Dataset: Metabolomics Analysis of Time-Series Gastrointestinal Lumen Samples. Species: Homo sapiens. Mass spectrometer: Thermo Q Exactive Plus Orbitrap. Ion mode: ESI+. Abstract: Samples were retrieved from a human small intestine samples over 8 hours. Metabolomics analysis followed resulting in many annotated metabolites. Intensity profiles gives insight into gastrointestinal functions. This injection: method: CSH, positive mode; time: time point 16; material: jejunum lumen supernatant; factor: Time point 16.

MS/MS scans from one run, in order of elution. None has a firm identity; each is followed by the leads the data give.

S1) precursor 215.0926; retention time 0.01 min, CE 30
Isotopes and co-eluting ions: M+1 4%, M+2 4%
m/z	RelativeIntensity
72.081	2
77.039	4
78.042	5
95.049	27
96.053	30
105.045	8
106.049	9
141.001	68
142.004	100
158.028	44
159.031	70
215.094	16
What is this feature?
Fragments with one fitting formula: 105.045 C6H5N2+, 95.049 C6H7O+.

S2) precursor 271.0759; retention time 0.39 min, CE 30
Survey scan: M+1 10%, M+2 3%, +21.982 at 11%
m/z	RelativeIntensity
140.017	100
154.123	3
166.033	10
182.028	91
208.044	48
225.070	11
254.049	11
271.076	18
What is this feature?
[M+H]+ of C11H14N2O4S, probably 3-(Cystein-S-yl)paracetamol, CC(=O)Nc1ccc(O)c(SCC(N)C(=O)O)c1. Class: Carboxylic acids and derivatives.
Annotated peaks: 271.076 = C11H15N2O4S+ (precursor); 254.049 = C11H12NO4S+ (loss of NH3); 225.070 = C10H13N2O2S+ (loss of CH2O2); 208.044 = C10H10NO2S+ (loss of CH5NO2); 182.028 = C8H8NO2S+ (loss of C3H7NO2); 166.033 = C8H8NOS+ (loss of C3H7NO3); 140.017 = C6H6NOS+ (loss of C5H9NO3)
Structure candidates for C11H14N2O4S [M+H]+, most likely first: 0.74 3-(Cystein-S-yl)paracetamol, CC(=O)Nc1ccc(O)c(SCC(N)C(=O)O)c1; 0.04 CC(=O)Nc1ccc(O)cc1SCC(N)C(=O)O; 0.22 not listed

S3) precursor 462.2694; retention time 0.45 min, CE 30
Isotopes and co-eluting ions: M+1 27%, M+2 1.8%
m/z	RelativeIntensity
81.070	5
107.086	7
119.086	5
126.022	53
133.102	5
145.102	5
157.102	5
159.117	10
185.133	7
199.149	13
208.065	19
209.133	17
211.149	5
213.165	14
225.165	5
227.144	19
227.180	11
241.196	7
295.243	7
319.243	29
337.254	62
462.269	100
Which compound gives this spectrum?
Ion formula probably C26H40NO4S+.
Annotated peaks: 462.269 = C26H40NO4S+ (precursor); 337.254 = C24H33O+ (loss of C2H7NO3S); 319.243 = C24H31+ (loss of C2H9NO4S); 295.243 = C22H31+ (loss of C4H9NO4S); 241.196 = C18H25+; 227.180 = C17H23+; 227.144 = C16H19O+; 225.165 = C17H21+; 213.165 = C16H21+; 211.149 = C16H19+; 209.133 = C16H17+; 208.065 = C7H14NO4S+; 199.149 = C15H19+; 185.133 = C14H17+; 159.117 = C12H15+; 157.102 = C12H13+; 145.102 = C11H13+; 133.102 = C10H13+; 126.022 = C2H8NO3S+; 119.086 = C9H11+; 107.086 = C8H11+; 81.070 = C6H9+

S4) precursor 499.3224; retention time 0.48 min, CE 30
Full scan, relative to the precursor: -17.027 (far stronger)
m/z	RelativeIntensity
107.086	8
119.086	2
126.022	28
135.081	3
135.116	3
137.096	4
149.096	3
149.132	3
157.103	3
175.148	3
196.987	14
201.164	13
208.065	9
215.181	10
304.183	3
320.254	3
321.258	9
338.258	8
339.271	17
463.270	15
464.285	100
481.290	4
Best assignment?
Ion formula probably C26H47N2O5S+.
Annotated peaks: 464.285 = C26H42NO4S+ (loss of H2O + NH3); 215.181 = C16H23+; 208.065 = C7H14NO4S+; 201.164 = C15H21+; 126.022 = C2H8NO3S+; 107.086 = C8H11+
Structure candidates, most likely first: 0.09 CC(CCC(=O)NCCS(=O)(=O)O)C1CCC2C3CC=C4CC(O)CCC4(C)C3CCC12C as [M+NH4]+; 0.03 CC(CCC(=O)NCCS(=O)(=O)O)C1CCC2C3C(O)CC4CC=CCC4(C)C3CCC12C as [M+NH4]+ (in silico); 0.03 CC(CCC(=O)NCCS(=O)(=O)O)C1CCC2C3C(O)CC4CC(N)CCC4(C)C3CCC12C as [M+H]+; 0.85 not listed

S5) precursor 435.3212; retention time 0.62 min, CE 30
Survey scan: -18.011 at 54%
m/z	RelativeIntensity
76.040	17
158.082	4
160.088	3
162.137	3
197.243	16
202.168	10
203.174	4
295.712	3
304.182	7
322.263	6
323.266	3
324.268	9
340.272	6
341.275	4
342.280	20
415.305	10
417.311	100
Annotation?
Candidate ion formulas, none certain: C23H44N2NaO4+ 0.13. Mass differences fit H2O to 417.311. Fragments with one fitting formula: 76.040 C2H6NO2+.

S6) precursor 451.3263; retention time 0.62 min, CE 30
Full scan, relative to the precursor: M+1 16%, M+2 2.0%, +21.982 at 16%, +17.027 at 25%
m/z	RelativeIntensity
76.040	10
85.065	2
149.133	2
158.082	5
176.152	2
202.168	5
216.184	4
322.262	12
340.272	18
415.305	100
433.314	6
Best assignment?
Composition C26H44NO5+; not identified further. What was isolated is the M+1 isotope of that ion.

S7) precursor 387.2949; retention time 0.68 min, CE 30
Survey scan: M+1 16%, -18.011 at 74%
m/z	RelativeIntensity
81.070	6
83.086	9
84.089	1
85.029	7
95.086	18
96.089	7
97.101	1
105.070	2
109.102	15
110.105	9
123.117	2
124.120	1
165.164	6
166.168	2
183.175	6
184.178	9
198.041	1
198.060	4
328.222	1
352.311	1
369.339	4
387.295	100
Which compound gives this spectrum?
Composition C21H40NO5+; not identified further. What was isolated is the M+1 isotope of that ion.

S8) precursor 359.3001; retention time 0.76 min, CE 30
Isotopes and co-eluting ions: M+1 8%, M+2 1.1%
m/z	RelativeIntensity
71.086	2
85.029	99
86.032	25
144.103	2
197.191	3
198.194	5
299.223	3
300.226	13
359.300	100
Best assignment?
Composition C20H40NO4+; not identified further. Class: Fatty Acyls. What was isolated is the M+1 isotope of that ion.

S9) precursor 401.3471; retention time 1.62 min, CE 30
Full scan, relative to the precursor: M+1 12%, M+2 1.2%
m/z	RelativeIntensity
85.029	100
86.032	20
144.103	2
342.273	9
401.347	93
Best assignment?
Composition C23H46NO4+; not identified further. Class: Fatty Acyls. What was isolated is the M+1 isotope of that ion.

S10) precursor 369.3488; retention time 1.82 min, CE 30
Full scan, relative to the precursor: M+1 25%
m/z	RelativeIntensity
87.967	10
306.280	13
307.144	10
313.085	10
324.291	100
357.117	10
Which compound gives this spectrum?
Ion formula probably C22H45N2O2+.
Annotated peaks: 324.291 = C20H38NO2+ (loss of C2H7N); 306.280 = C20H36NO+ (loss of C2H9NO)

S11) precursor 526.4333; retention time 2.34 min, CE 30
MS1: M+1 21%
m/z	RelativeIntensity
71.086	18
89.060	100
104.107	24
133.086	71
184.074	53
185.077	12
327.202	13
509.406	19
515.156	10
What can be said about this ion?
Mass differences fit NH3 to 509.406. Fragments with one fitting formula: 133.086 C6H13O3+, 104.107 C5H14NO+, 89.060 C4H9O2+, 71.086 C5H11+.

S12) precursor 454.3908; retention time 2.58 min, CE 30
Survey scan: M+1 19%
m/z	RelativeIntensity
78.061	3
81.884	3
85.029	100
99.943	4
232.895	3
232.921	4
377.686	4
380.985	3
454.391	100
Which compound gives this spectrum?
Ion formula probably C27H52NO4+.
Annotated peaks: 454.391 = C27H52NO4+ (precursor); 85.029 = C4H5O2+

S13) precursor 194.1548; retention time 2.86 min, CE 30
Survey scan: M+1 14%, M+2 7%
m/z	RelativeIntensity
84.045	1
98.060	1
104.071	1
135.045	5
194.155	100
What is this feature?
Ion formula probably C12H20NO+. The call may need more than this one scan.

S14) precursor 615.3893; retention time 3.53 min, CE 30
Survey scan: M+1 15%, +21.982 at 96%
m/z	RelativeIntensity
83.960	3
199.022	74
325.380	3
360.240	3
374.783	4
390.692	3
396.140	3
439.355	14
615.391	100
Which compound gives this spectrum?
Ion C34H56NaO8+, likely [M+Na]+ of C34H56O8; structure open.
Annotated peaks: 615.391 = C34H56NaO8+ (precursor); 439.355 = C28H48NaO2+ (loss of C6H8O6); 199.022 = C6H8NaO6+

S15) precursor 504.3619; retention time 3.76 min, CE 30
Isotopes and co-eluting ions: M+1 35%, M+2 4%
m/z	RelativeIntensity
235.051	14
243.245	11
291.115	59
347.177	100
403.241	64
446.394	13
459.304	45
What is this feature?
Ion formula probably C30H51NO3P+.
Annotated peaks: 459.304 = C28H44O3P+ (loss of C2H7N); 403.241 = C24H36O3P+ (loss of C6H15N); 291.115 = C16H20O3P+

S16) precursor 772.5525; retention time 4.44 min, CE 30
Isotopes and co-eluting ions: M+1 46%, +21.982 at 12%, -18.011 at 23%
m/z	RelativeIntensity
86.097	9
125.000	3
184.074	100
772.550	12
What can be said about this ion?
Likely the lipid PC 34:3;O (C42H78NO9P, [M+H]+).
Annotated peaks: 772.550 = C42H79NO9P+ (precursor); 184.074 = C5H15NO4P+; 86.097 = C5H12N+

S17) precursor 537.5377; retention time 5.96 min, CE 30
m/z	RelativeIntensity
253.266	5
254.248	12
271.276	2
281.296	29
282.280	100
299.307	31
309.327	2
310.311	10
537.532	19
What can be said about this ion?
Tentatively N-[2-(hexadecanoylamino)ethyl]hexadecanamide, CCCCCCCCCCCCCCCC(=O)NCCNC(=O)CCCCCCCCCCCCCCC or a related isomer (C34H68N2O2, [M+H]+). Class: Fatty Acyls. The spectrum may be mixed.
Annotated peaks: 537.532 = C34H69N2O2+ (precursor); 310.311 = C20H40NO+; 299.307 = C18H39N2O+; 282.280 = C18H36NO+; 281.296 = C18H37N2+; 254.248 = C16H32NO+
Structure candidates for C34H68N2O2 [M+H]+, most likely first: 0.57 N-[2-(hexadecanoylamino)ethyl]hexadecanamide, CCCCCCCCCCCCCCCC(=O)NCCNC(=O)CCCCCCCCCCCCCCC; 0.04 CCCCCCCCCCCCCCCCCC(=O)NCCNC(=O)CCCCCCCCCCCCC (in silico); 0.39 not listed

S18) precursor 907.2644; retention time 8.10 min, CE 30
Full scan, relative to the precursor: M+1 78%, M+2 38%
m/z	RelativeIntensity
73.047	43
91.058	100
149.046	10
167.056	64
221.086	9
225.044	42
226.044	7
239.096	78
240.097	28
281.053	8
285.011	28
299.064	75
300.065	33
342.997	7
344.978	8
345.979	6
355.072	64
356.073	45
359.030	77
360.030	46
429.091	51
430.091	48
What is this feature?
Reads as siloxane background ion.

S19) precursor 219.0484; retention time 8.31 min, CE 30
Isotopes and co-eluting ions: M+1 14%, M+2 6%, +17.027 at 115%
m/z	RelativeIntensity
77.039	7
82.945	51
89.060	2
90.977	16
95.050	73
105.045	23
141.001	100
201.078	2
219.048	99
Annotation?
[M+H]+ of C12H10O2S, probably Diphenylsulfone, O=S(=O)(c1ccccc1)c1ccccc1. Class: Benzene and substituted derivatives.
Annotated peaks: 219.048 = C12H11O2S+ (precursor); 141.001 = C6H5O2S+ (loss of C6H6); 95.050 = C6H7O+ (loss of C6H4OS); 77.039 = C6H5+ phenyl
Structure candidates for C12H10O2S [M+H]+, most likely first: 0.86 Diphenylsulfone, O=S(=O)(c1ccccc1)c1ccccc1; 0.14 not listed

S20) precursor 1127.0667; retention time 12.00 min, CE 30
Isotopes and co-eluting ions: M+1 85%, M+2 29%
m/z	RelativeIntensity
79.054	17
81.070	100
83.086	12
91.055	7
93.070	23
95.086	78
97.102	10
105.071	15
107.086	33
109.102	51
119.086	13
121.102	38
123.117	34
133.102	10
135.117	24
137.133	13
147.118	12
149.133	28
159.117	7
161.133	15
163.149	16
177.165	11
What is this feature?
Ion formula probably C80H136NO+.
Annotated peaks: 177.165 = C13H21+; 163.149 = C12H19+; 161.133 = C12H17+; 159.117 = C12H15+; 149.133 = C11H17+; 147.118 = C11H15+; 137.133 = C10H17+; 135.117 = C10H15+; 133.102 = C10H13+; 123.117 = C9H15+; 121.102 = C9H13+; 119.086 = C9H11+; 109.102 = C8H13+; 107.086 = C8H11+; 105.071 = C8H9+; 97.102 = C7H13+; 95.086 = C7H11+; 93.070 = C7H9+; 91.055 = C7H7+; 83.086 = C6H11+; 81.070 = C6H9+; 79.054 = C6H7+
Structure candidates for C80H132O [M+NH4]+, most likely first: 0.29 Dolichol-16, CC(C)=CCCC(C)=CCCC(C)=CCCC(C)=CCCC(C)=CCCC(C)=CCCC(C)=CCCC(C)=CCCC(C)=CCCC(C)=CCCC(C)=CCCC(C)=CCCC(C)=CCCC(C)=CCCC(C)=CCCC(C)CCO; 0.71 not listed
